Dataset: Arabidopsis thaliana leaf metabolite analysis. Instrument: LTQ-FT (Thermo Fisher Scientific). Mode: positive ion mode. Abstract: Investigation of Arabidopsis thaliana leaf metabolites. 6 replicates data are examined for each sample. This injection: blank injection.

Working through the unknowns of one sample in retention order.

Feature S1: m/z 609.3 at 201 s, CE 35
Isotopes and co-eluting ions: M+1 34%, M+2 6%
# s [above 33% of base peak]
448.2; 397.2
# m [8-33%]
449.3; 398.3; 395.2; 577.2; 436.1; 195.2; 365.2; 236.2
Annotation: Tentative composition C33H41N2O9+. The call may need more than this one scan.
Structure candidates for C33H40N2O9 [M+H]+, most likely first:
- Reserpine, COC(=O)C1C2CC3c4[nH]c5cc(OC)ccc5c4CCN3CC2CC(OC(=O)c2cc(OC)c(OC)c(OC)c2)C1OC: 0.50
- Methoserpidine, COC(=O)C1C2CC3c4[nH]c5ccc(OC)cc5c4CCN3CC2CC(OC(=O)c2cc(OC)c(OC)c(OC)c2)C1OC: 0.06
- none of these: 0.44

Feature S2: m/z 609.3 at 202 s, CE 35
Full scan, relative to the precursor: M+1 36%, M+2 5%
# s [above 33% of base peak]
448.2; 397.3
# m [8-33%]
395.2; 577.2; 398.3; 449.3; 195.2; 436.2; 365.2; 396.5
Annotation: [M+H]+ of C33H40N2O9; best candidate, uncertain: Reserpine, COC(=O)C1C2CC3c4[nH]c5cc(OC)ccc5c4CCN3CC2CC(OC(=O)c2cc(OC)c(OC)c(OC)c2)C1OC. The call may need more than this one scan.
Structure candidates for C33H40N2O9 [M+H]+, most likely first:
- Reserpine, COC(=O)C1C2CC3c4[nH]c5cc(OC)ccc5c4CCN3CC2CC(OC(=O)c2cc(OC)c(OC)c(OC)c2)C1OC: 0.53
- Methoserpidine, COC(=O)C1C2CC3c4[nH]c5ccc(OC)cc5c4CCN3CC2CC(OC(=O)c2cc(OC)c(OC)c(OC)c2)C1OC: 0.07
- none of these: 0.40

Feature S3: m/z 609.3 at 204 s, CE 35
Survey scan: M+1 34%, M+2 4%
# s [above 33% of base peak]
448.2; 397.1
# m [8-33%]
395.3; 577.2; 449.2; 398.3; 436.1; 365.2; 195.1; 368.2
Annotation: [M+H]+ of C33H40N2O9; best candidate, uncertain: Reserpine, COC(=O)C1C2CC3c4[nH]c5cc(OC)ccc5c4CCN3CC2CC(OC(=O)c2cc(OC)c(OC)c(OC)c2)C1OC. The call may need more than this one scan.
Structure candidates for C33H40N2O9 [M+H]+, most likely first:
- Reserpine, COC(=O)C1C2CC3c4[nH]c5cc(OC)ccc5c4CCN3CC2CC(OC(=O)c2cc(OC)c(OC)c(OC)c2)C1OC: 0.52
- Methoserpidine, COC(=O)C1C2CC3c4[nH]c5ccc(OC)cc5c4CCN3CC2CC(OC(=O)c2cc(OC)c(OC)c(OC)c2)C1OC: 0.07
- none of these: 0.41

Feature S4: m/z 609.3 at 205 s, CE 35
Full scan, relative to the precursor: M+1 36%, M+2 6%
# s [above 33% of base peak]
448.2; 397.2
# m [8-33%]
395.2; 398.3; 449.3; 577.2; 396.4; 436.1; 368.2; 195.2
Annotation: [M+H]+ of C33H40N2O9; best candidate, uncertain: Reserpine, COC(=O)C1C2CC3c4[nH]c5cc(OC)ccc5c4CCN3CC2CC(OC(=O)c2cc(OC)c(OC)c(OC)c2)C1OC. The call may need more than this one scan.
Structure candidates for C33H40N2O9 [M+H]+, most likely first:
- Reserpine, COC(=O)C1C2CC3c4[nH]c5cc(OC)ccc5c4CCN3CC2CC(OC(=O)c2cc(OC)c(OC)c(OC)c2)C1OC: 0.53
- Methoserpidine, COC(=O)C1C2CC3c4[nH]c5ccc(OC)cc5c4CCN3CC2CC(OC(=O)c2cc(OC)c(OC)c(OC)c2)C1OC: 0.07
- none of these: 0.40

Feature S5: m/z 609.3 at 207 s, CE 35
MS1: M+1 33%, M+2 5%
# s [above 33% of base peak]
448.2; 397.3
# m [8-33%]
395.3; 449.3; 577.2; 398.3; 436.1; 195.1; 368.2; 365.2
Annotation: [M+H]+ of C33H40N2O9; best candidate, uncertain: Reserpine, COC(=O)C1C2CC3c4[nH]c5cc(OC)ccc5c4CCN3CC2CC(OC(=O)c2cc(OC)c(OC)c(OC)c2)C1OC. The call may need more than this one scan.
Structure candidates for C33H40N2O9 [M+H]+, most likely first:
- Reserpine, COC(=O)C1C2CC3c4[nH]c5cc(OC)ccc5c4CCN3CC2CC(OC(=O)c2cc(OC)c(OC)c(OC)c2)C1OC: 0.52
- Methoserpidine, COC(=O)C1C2CC3c4[nH]c5ccc(OC)cc5c4CCN3CC2CC(OC(=O)c2cc(OC)c(OC)c(OC)c2)C1OC: 0.07
- none of these: 0.41

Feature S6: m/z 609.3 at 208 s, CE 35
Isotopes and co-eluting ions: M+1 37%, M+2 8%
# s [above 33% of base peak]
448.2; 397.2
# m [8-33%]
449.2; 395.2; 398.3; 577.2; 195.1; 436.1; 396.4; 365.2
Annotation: [M+H]+ of C33H40N2O9; best candidate, uncertain: Reserpine, COC(=O)C1C2CC3c4[nH]c5cc(OC)ccc5c4CCN3CC2CC(OC(=O)c2cc(OC)c(OC)c(OC)c2)C1OC. The call may need more than this one scan.
Structure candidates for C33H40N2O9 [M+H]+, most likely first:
- Reserpine, COC(=O)C1C2CC3c4[nH]c5cc(OC)ccc5c4CCN3CC2CC(OC(=O)c2cc(OC)c(OC)c(OC)c2)C1OC: 0.52
- Methoserpidine, COC(=O)C1C2CC3c4[nH]c5ccc(OC)cc5c4CCN3CC2CC(OC(=O)c2cc(OC)c(OC)c(OC)c2)C1OC: 0.07
- none of these: 0.41

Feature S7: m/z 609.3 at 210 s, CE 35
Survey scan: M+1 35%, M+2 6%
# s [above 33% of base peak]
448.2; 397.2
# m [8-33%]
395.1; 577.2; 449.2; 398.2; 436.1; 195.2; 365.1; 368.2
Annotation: [M+H]+ of C33H40N2O9; best candidate, uncertain: Reserpine, COC(=O)C1C2CC3c4[nH]c5cc(OC)ccc5c4CCN3CC2CC(OC(=O)c2cc(OC)c(OC)c(OC)c2)C1OC. The call may need more than this one scan.
Structure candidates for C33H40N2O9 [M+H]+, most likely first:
- Reserpine, COC(=O)C1C2CC3c4[nH]c5cc(OC)ccc5c4CCN3CC2CC(OC(=O)c2cc(OC)c(OC)c(OC)c2)C1OC: 0.52
- Methoserpidine, COC(=O)C1C2CC3c4[nH]c5ccc(OC)cc5c4CCN3CC2CC(OC(=O)c2cc(OC)c(OC)c(OC)c2)C1OC: 0.07
- none of these: 0.41

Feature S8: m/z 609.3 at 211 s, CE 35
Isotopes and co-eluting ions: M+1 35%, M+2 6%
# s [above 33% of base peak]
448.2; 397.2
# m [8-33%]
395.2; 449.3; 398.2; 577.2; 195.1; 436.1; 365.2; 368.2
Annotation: [M+H]+ of C33H40N2O9; best candidate, uncertain: Reserpine, COC(=O)C1C2CC3c4[nH]c5cc(OC)ccc5c4CCN3CC2CC(OC(=O)c2cc(OC)c(OC)c(OC)c2)C1OC. The call may need more than this one scan.
Structure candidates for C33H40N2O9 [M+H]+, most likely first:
- Reserpine, COC(=O)C1C2CC3c4[nH]c5cc(OC)ccc5c4CCN3CC2CC(OC(=O)c2cc(OC)c(OC)c(OC)c2)C1OC: 0.54
- Methoserpidine, COC(=O)C1C2CC3c4[nH]c5ccc(OC)cc5c4CCN3CC2CC(OC(=O)c2cc(OC)c(OC)c(OC)c2)C1OC: 0.07
- none of these: 0.39

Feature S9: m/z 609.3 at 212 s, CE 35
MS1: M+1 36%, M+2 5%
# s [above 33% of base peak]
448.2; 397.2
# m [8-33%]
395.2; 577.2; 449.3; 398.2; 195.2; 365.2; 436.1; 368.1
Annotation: [M+H]+ of C33H40N2O9; best candidate, uncertain: Reserpine, COC(=O)C1C2CC3c4[nH]c5cc(OC)ccc5c4CCN3CC2CC(OC(=O)c2cc(OC)c(OC)c(OC)c2)C1OC. The call may need more than this one scan.
Structure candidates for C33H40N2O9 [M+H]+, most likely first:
- Reserpine, COC(=O)C1C2CC3c4[nH]c5cc(OC)ccc5c4CCN3CC2CC(OC(=O)c2cc(OC)c(OC)c(OC)c2)C1OC: 0.54
- Methoserpidine, COC(=O)C1C2CC3c4[nH]c5ccc(OC)cc5c4CCN3CC2CC(OC(=O)c2cc(OC)c(OC)c(OC)c2)C1OC: 0.07
- none of these: 0.39

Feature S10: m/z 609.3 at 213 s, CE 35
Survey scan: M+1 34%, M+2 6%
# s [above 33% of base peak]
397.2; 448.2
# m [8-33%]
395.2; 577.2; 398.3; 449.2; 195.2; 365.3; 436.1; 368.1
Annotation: [M+H]+ of C33H40N2O9; best candidate, uncertain: Reserpine, COC(=O)C1C2CC3c4[nH]c5cc(OC)ccc5c4CCN3CC2CC(OC(=O)c2cc(OC)c(OC)c(OC)c2)C1OC. The call may need more than this one scan.
Structure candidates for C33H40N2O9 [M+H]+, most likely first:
- Reserpine, COC(=O)C1C2CC3c4[nH]c5cc(OC)ccc5c4CCN3CC2CC(OC(=O)c2cc(OC)c(OC)c(OC)c2)C1OC: 0.54
- Methoserpidine, COC(=O)C1C2CC3c4[nH]c5ccc(OC)cc5c4CCN3CC2CC(OC(=O)c2cc(OC)c(OC)c(OC)c2)C1OC: 0.07
- none of these: 0.39

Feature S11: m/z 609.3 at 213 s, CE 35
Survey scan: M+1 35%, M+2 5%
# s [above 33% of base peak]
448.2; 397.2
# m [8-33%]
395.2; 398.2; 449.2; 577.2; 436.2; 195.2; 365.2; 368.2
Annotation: [M+H]+ of C33H40N2O9; best candidate, uncertain: Reserpine, COC(=O)C1C2CC3c4[nH]c5cc(OC)ccc5c4CCN3CC2CC(OC(=O)c2cc(OC)c(OC)c(OC)c2)C1OC. The call may need more than this one scan.
Structure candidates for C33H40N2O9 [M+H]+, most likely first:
- Reserpine, COC(=O)C1C2CC3c4[nH]c5cc(OC)ccc5c4CCN3CC2CC(OC(=O)c2cc(OC)c(OC)c(OC)c2)C1OC: 0.54
- Methoserpidine, COC(=O)C1C2CC3c4[nH]c5ccc(OC)cc5c4CCN3CC2CC(OC(=O)c2cc(OC)c(OC)c(OC)c2)C1OC: 0.07
- none of these: 0.39

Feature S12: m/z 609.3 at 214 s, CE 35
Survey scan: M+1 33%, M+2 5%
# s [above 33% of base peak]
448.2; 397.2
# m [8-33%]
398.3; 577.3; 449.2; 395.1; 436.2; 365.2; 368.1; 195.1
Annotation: [M+H]+ of C33H40N2O9; best candidate, uncertain: Reserpine, COC(=O)C1C2CC3c4[nH]c5cc(OC)ccc5c4CCN3CC2CC(OC(=O)c2cc(OC)c(OC)c(OC)c2)C1OC. The call may need more than this one scan.
Structure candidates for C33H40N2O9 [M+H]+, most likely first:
- Reserpine, COC(=O)C1C2CC3c4[nH]c5cc(OC)ccc5c4CCN3CC2CC(OC(=O)c2cc(OC)c(OC)c(OC)c2)C1OC: 0.53
- Methoserpidine, COC(=O)C1C2CC3c4[nH]c5ccc(OC)cc5c4CCN3CC2CC(OC(=O)c2cc(OC)c(OC)c(OC)c2)C1OC: 0.07
- none of these: 0.40

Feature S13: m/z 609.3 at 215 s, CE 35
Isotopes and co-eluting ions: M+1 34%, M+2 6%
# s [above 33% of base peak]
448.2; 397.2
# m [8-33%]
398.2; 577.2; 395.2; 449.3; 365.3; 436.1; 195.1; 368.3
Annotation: [M+H]+ of C33H40N2O9; best candidate, uncertain: Reserpine, COC(=O)C1C2CC3c4[nH]c5cc(OC)ccc5c4CCN3CC2CC(OC(=O)c2cc(OC)c(OC)c(OC)c2)C1OC. The call may need more than this one scan.
Structure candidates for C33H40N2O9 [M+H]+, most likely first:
- Reserpine, COC(=O)C1C2CC3c4[nH]c5cc(OC)ccc5c4CCN3CC2CC(OC(=O)c2cc(OC)c(OC)c(OC)c2)C1OC: 0.51
- Methoserpidine, COC(=O)C1C2CC3c4[nH]c5ccc(OC)cc5c4CCN3CC2CC(OC(=O)c2cc(OC)c(OC)c(OC)c2)C1OC: 0.07
- none of these: 0.42

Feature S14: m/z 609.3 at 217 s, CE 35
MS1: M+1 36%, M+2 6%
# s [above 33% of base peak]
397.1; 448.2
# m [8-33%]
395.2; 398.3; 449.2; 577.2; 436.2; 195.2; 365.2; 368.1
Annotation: [M+H]+ of C33H40N2O9; best candidate, uncertain: Reserpine, COC(=O)C1C2CC3c4[nH]c5cc(OC)ccc5c4CCN3CC2CC(OC(=O)c2cc(OC)c(OC)c(OC)c2)C1OC. The call may need more than this one scan.
Structure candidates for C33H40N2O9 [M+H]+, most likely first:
- Reserpine, COC(=O)C1C2CC3c4[nH]c5cc(OC)ccc5c4CCN3CC2CC(OC(=O)c2cc(OC)c(OC)c(OC)c2)C1OC: 0.54
- Methoserpidine, COC(=O)C1C2CC3c4[nH]c5ccc(OC)cc5c4CCN3CC2CC(OC(=O)c2cc(OC)c(OC)c(OC)c2)C1OC: 0.07
- none of these: 0.39

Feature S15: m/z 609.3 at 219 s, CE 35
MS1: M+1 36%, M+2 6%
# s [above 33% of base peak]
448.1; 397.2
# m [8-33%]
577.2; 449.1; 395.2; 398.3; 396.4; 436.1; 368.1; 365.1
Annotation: Tentative composition C33H41N2O9+. The call may need more than this one scan.

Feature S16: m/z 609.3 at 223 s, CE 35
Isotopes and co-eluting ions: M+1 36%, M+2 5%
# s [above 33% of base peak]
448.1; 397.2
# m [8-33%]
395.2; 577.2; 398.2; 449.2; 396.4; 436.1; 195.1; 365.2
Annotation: Tentative composition C33H41N2O9+. The call may need more than this one scan.

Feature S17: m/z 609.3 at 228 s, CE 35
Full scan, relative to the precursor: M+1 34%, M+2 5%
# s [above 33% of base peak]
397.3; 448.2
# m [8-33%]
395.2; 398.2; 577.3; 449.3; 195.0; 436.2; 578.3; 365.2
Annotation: Tentative composition C33H41N2O9+. The call may need more than this one scan.
Structure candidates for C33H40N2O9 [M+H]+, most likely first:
- Reserpine, COC(=O)C1C2CC3c4[nH]c5cc(OC)ccc5c4CCN3CC2CC(OC(=O)c2cc(OC)c(OC)c(OC)c2)C1OC: 0.51
- Methoserpidine, COC(=O)C1C2CC3c4[nH]c5ccc(OC)cc5c4CCN3CC2CC(OC(=O)c2cc(OC)c(OC)c(OC)c2)C1OC: 0.06
- none of these: 0.43

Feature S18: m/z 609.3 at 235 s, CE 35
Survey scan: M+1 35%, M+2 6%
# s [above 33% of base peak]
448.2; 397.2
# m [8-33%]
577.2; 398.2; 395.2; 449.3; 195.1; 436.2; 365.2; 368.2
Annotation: [M+H]+ of C33H40N2O9; best candidate, uncertain: Reserpine, COC(=O)C1C2CC3c4[nH]c5cc(OC)ccc5c4CCN3CC2CC(OC(=O)c2cc(OC)c(OC)c(OC)c2)C1OC. The call may need more than this one scan.
Structure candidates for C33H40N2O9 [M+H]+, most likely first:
- Reserpine, COC(=O)C1C2CC3c4[nH]c5cc(OC)ccc5c4CCN3CC2CC(OC(=O)c2cc(OC)c(OC)c(OC)c2)C1OC: 0.52
- Methoserpidine, COC(=O)C1C2CC3c4[nH]c5ccc(OC)cc5c4CCN3CC2CC(OC(=O)c2cc(OC)c(OC)c(OC)c2)C1OC: 0.07
- none of these: 0.41

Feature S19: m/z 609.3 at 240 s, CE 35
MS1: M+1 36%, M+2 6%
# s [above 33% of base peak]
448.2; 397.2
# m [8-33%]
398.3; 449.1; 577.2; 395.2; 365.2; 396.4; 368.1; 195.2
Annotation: Tentative composition C33H41N2O9+. The call may need more than this one scan.

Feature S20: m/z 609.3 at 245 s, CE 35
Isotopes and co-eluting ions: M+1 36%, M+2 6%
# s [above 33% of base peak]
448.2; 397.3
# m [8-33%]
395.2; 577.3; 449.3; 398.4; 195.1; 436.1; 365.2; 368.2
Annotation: Tentative composition C33H41N2O9+. The call may need more than this one scan.
Structure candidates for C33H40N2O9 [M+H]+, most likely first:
- Reserpine, COC(=O)C1C2CC3c4[nH]c5cc(OC)ccc5c4CCN3CC2CC(OC(=O)c2cc(OC)c(OC)c(OC)c2)C1OC: 0.51
- Methoserpidine, COC(=O)C1C2CC3c4[nH]c5ccc(OC)cc5c4CCN3CC2CC(OC(=O)c2cc(OC)c(OC)c(OC)c2)C1OC: 0.06
- none of these: 0.43

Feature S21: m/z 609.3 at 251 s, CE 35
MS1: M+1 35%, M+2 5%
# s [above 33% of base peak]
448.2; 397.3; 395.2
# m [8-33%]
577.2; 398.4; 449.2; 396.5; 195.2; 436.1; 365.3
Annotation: [M+H]+ of C33H40N2O9; best candidate, uncertain: Reserpine, COC(=O)C1C2CC3c4[nH]c5cc(OC)ccc5c4CCN3CC2CC(OC(=O)c2cc(OC)c(OC)c(OC)c2)C1OC. The call may need more than this one scan.
Structure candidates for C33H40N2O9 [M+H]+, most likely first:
- Reserpine, COC(=O)C1C2CC3c4[nH]c5cc(OC)ccc5c4CCN3CC2CC(OC(=O)c2cc(OC)c(OC)c(OC)c2)C1OC: 0.53
- Methoserpidine, COC(=O)C1C2CC3c4[nH]c5ccc(OC)cc5c4CCN3CC2CC(OC(=O)c2cc(OC)c(OC)c(OC)c2)C1OC: 0.07
- none of these: 0.40

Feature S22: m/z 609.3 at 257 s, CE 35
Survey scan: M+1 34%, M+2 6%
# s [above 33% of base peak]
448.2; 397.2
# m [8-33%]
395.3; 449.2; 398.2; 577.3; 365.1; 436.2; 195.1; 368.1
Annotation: [M+H]+ of C33H40N2O9; best candidate, uncertain: Reserpine, COC(=O)C1C2CC3c4[nH]c5cc(OC)ccc5c4CCN3CC2CC(OC(=O)c2cc(OC)c(OC)c(OC)c2)C1OC. The call may need more than this one scan.
Structure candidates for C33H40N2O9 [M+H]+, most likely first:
- Reserpine, COC(=O)C1C2CC3c4[nH]c5cc(OC)ccc5c4CCN3CC2CC(OC(=O)c2cc(OC)c(OC)c(OC)c2)C1OC: 0.54
- Methoserpidine, COC(=O)C1C2CC3c4[nH]c5ccc(OC)cc5c4CCN3CC2CC(OC(=O)c2cc(OC)c(OC)c(OC)c2)C1OC: 0.07
- none of these: 0.39

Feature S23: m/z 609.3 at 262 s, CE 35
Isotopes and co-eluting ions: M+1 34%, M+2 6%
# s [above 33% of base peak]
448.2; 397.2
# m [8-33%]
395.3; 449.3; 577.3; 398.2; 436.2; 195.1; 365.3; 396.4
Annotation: Tentative composition C33H41N2O9+. The call may need more than this one scan.

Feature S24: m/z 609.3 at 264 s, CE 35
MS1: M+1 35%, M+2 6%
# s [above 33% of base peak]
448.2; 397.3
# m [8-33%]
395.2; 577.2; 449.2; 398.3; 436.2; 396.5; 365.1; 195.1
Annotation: Tentative composition C33H41N2O9+. The call may need more than this one scan.
Structure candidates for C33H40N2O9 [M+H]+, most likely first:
- Reserpine, COC(=O)C1C2CC3c4[nH]c5cc(OC)ccc5c4CCN3CC2CC(OC(=O)c2cc(OC)c(OC)c(OC)c2)C1OC: 0.51
- Methoserpidine, COC(=O)C1C2CC3c4[nH]c5ccc(OC)cc5c4CCN3CC2CC(OC(=O)c2cc(OC)c(OC)c(OC)c2)C1OC: 0.06
- none of these: 0.43

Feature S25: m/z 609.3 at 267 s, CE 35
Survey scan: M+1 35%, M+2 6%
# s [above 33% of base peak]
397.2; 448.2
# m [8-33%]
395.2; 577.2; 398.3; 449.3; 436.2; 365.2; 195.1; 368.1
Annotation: [M+H]+ of C33H40N2O9; best candidate, uncertain: Reserpine, COC(=O)C1C2CC3c4[nH]c5cc(OC)ccc5c4CCN3CC2CC(OC(=O)c2cc(OC)c(OC)c(OC)c2)C1OC. The call may need more than this one scan.
Structure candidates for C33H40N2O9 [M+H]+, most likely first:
- Reserpine, COC(=O)C1C2CC3c4[nH]c5cc(OC)ccc5c4CCN3CC2CC(OC(=O)c2cc(OC)c(OC)c(OC)c2)C1OC: 0.54
- Methoserpidine, COC(=O)C1C2CC3c4[nH]c5ccc(OC)cc5c4CCN3CC2CC(OC(=O)c2cc(OC)c(OC)c(OC)c2)C1OC: 0.07
- none of these: 0.39

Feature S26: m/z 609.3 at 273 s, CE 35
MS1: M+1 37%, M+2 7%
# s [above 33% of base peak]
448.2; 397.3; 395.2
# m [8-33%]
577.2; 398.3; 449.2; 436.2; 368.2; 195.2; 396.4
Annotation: [M+H]+ of C33H40N2O9; best candidate, uncertain: Reserpine, COC(=O)C1C2CC3c4[nH]c5cc(OC)ccc5c4CCN3CC2CC(OC(=O)c2cc(OC)c(OC)c(OC)c2)C1OC. The call may need more than this one scan.
Structure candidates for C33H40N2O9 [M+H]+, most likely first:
- Reserpine, COC(=O)C1C2CC3c4[nH]c5cc(OC)ccc5c4CCN3CC2CC(OC(=O)c2cc(OC)c(OC)c(OC)c2)C1OC: 0.53
- Methoserpidine, COC(=O)C1C2CC3c4[nH]c5ccc(OC)cc5c4CCN3CC2CC(OC(=O)c2cc(OC)c(OC)c(OC)c2)C1OC: 0.07
- none of these: 0.40

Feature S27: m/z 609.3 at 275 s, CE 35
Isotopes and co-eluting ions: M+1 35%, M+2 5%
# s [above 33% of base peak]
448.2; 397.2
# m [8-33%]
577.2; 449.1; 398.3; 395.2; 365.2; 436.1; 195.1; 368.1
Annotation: [M+H]+ of C33H40N2O9; best candidate, uncertain: Reserpine, COC(=O)C1C2CC3c4[nH]c5cc(OC)ccc5c4CCN3CC2CC(OC(=O)c2cc(OC)c(OC)c(OC)c2)C1OC. The call may need more than this one scan.
Structure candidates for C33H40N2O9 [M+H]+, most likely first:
- Reserpine, COC(=O)C1C2CC3c4[nH]c5cc(OC)ccc5c4CCN3CC2CC(OC(=O)c2cc(OC)c(OC)c(OC)c2)C1OC: 0.54
- Methoserpidine, COC(=O)C1C2CC3c4[nH]c5ccc(OC)cc5c4CCN3CC2CC(OC(=O)c2cc(OC)c(OC)c(OC)c2)C1OC: 0.07
- none of these: 0.39

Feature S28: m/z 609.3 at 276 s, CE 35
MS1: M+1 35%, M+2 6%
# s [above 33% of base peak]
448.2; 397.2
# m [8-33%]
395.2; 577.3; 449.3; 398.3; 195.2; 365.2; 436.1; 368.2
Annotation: Tentative composition C33H41N2O9+. The call may need more than this one scan.
Structure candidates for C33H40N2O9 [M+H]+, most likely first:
- Reserpine, COC(=O)C1C2CC3c4[nH]c5cc(OC)ccc5c4CCN3CC2CC(OC(=O)c2cc(OC)c(OC)c(OC)c2)C1OC: 0.51
- Methoserpidine, COC(=O)C1C2CC3c4[nH]c5ccc(OC)cc5c4CCN3CC2CC(OC(=O)c2cc(OC)c(OC)c(OC)c2)C1OC: 0.06
- none of these: 0.43

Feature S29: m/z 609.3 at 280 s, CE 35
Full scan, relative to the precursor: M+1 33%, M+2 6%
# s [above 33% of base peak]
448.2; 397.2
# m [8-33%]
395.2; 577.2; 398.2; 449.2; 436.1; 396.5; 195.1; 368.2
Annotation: [M+H]+ of C33H40N2O9; best candidate, uncertain: Reserpine, COC(=O)C1C2CC3c4[nH]c5cc(OC)ccc5c4CCN3CC2CC(OC(=O)c2cc(OC)c(OC)c(OC)c2)C1OC. The call may need more than this one scan.
Structure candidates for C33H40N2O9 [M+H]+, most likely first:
- Reserpine, COC(=O)C1C2CC3c4[nH]c5cc(OC)ccc5c4CCN3CC2CC(OC(=O)c2cc(OC)c(OC)c(OC)c2)C1OC: 0.53
- Methoserpidine, COC(=O)C1C2CC3c4[nH]c5ccc(OC)cc5c4CCN3CC2CC(OC(=O)c2cc(OC)c(OC)c(OC)c2)C1OC: 0.07
- none of these: 0.40

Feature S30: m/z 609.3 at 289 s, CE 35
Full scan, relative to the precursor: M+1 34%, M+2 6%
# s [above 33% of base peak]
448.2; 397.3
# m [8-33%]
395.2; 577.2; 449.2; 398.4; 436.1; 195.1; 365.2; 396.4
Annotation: Tentative composition C33H41N2O9+. The call may need more than this one scan.
Structure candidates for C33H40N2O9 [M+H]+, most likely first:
- Reserpine, COC(=O)C1C2CC3c4[nH]c5cc(OC)ccc5c4CCN3CC2CC(OC(=O)c2cc(OC)c(OC)c(OC)c2)C1OC: 0.51
- Methoserpidine, COC(=O)C1C2CC3c4[nH]c5ccc(OC)cc5c4CCN3CC2CC(OC(=O)c2cc(OC)c(OC)c(OC)c2)C1OC: 0.06
- none of these: 0.43

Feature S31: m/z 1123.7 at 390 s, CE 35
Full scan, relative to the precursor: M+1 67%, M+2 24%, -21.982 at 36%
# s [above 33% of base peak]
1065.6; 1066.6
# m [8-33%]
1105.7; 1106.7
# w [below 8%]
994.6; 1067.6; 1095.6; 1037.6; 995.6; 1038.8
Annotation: Tentative composition C60H92N8NaO11+. The call may need more than this one scan.

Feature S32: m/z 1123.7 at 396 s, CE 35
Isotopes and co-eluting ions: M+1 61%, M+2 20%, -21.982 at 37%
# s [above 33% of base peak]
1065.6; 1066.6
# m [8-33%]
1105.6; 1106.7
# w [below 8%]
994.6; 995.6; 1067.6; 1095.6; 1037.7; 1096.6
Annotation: Tentative composition C60H92N8NaO11+. The call may need more than this one scan.
Structure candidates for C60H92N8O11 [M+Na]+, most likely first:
- Aureobasidin A, CCC(C)C1NC(=O)C2CCCN2C(=O)C(Cc2ccccc2)N(C)C(=O)C(Cc2ccccc2)NC(=O)C(C(C)C)N(C)C(=O)C(C(C)CC)OC(=O)C(C(C)(C)O)N(C)C(=O)C(CC(C)C)NC(=O)C(C(C)C)N(C)C1=O: 0.46
- none of these: 0.54

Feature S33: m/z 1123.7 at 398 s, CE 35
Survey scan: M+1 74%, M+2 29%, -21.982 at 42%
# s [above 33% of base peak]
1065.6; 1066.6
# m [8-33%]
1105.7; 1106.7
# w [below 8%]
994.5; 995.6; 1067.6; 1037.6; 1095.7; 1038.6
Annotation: Tentative composition C60H92N8NaO11+. The call may need more than this one scan.
Structure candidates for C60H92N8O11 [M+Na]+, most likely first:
- Aureobasidin A, CCC(C)C1NC(=O)C2CCCN2C(=O)C(Cc2ccccc2)N(C)C(=O)C(Cc2ccccc2)NC(=O)C(C(C)C)N(C)C(=O)C(C(C)CC)OC(=O)C(C(C)(C)O)N(C)C(=O)C(CC(C)C)NC(=O)C(C(C)C)N(C)C1=O: 0.30
- none of these: 0.70

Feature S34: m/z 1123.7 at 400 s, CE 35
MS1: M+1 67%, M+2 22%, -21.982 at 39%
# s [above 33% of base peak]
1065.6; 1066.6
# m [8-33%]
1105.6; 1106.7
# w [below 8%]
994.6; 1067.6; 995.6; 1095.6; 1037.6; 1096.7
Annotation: Tentative composition C60H92N8NaO11+. The call may need more than this one scan.
Structure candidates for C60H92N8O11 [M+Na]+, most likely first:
- Aureobasidin A, CCC(C)C1NC(=O)C2CCCN2C(=O)C(Cc2ccccc2)N(C)C(=O)C(Cc2ccccc2)NC(=O)C(C(C)C)N(C)C(=O)C(C(C)CC)OC(=O)C(C(C)(C)O)N(C)C(=O)C(CC(C)C)NC(=O)C(C(C)C)N(C)C1=O: 0.30
- none of these: 0.70
